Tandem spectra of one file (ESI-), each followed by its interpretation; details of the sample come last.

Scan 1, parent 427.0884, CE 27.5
strong (>30%): 191.056 [C7H11O6-] 88.988 [C2HO4-]
medium (5-30%): 337.093 [C16H17O8- (C2H2O4 lost)] 60.993 [CHO3-] 61.988
weak (<5%): 96.960 192.060 85.030 [C4H5O2-] 93.035 [C6H5O-]
Result: Best ion formula, uncertain: C18H19O12-. (p = 0.73).

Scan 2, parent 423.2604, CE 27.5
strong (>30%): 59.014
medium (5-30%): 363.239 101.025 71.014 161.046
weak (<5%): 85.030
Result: Precursor loses C2H4O2 to 363.239. Tentative formulas, best first: C20H39O9-, score 0.64. Assuming C20H39O9-: fragments: 363.239 C18H35O7-, 161.046 C6H9O5-, 101.025 C4H5O3-, 85.030 C4H5O2-, 71.014 C3H3O2-, 59.014 C2H3O2-. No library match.

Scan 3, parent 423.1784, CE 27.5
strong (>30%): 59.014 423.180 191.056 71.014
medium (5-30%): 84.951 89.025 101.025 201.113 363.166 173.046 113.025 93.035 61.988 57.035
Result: Tentative formulas, best first: C18H32O9P-, score 0.87. Assuming C18H32O9P-: main product ions: 201.113 C10H17O4-, 191.056 C7H11O6-, 173.046 C7H9O5-, 113.025 C5H5O3-, 101.025 C4H5O3-, 93.035 C6H5O-, 89.025 C3H5O3-, 71.014 C3H3O2-, 59.014 C2H3O2-, 57.035 C3H5O-. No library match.

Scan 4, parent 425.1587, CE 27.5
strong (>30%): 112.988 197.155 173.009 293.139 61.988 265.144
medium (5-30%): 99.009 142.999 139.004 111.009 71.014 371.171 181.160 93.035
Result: Small ions: 142.999 C5H3O5-, 111.009 C5H3O3-, 99.009 C4H3O3-, 93.035 C6H5O-, 71.014 C3H3O2-. Tentative formulas, best first: C19H26ClN4O5-, score 0.11. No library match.

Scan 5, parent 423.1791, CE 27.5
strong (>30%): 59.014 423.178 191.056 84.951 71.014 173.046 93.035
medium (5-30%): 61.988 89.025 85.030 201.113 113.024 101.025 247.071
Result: Small ions: 113.024 C5H5O3-, 101.025 C4H5O3-, 93.035 C6H5O-, 89.025 C3H5O3-, 85.030 C4H5O2-, 71.014 C3H3O2-, 59.014 C2H3O2-. Formula: undetermined. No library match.

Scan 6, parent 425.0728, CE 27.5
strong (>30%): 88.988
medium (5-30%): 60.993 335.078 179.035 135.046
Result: Tentative formulas, best first: C18H17O12-, score 0.84. Top candidate: [M-H]- of C18H18O12. Assuming C18H17O12-: fragments: 335.078 C16H15O8-, 179.035 C9H7O4-, 135.046 C8H7O2-, 88.988 C2HO4-, 60.993 CHO3-. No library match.

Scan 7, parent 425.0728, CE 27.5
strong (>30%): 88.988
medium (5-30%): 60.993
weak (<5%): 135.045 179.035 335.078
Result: Tentative formulas, best first: C18H17O12-, score 0.81. Top candidate: [M-H]- of C18H18O12. Assuming C18H17O12-: fragment formulas: 335.078 C16H15O8-, 179.035 C9H7O4-, 135.045 C8H7O2-, 88.988 C2HO4-, 60.993 CHO3-. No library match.

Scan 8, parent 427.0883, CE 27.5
strong (>30%): 88.988 [C2HO4-] 173.046 [C7H9O5-]
medium (5-30%): 191.056 [C7H11O6-] 209.028 337.093 [C16H17O8- (C2H2O4 lost)] 60.993 [CHO3-] 93.035 [C6H5O-] 163.040 [C9H7O3-] 135.046 [C8H7O2-] 61.988 253.018 88.004 119.051 [C8H7O-] 161.025 [C9H5O3-]
Result: Best ion formula, uncertain: C18H19O12-. (p = 0.73).

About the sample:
Species named by the depositors: Houttuynia cordata
Acquired on: Q Exactive
Data set: Reference metabolome of Houttuynia cordata, several tissues, redundant spectra removed
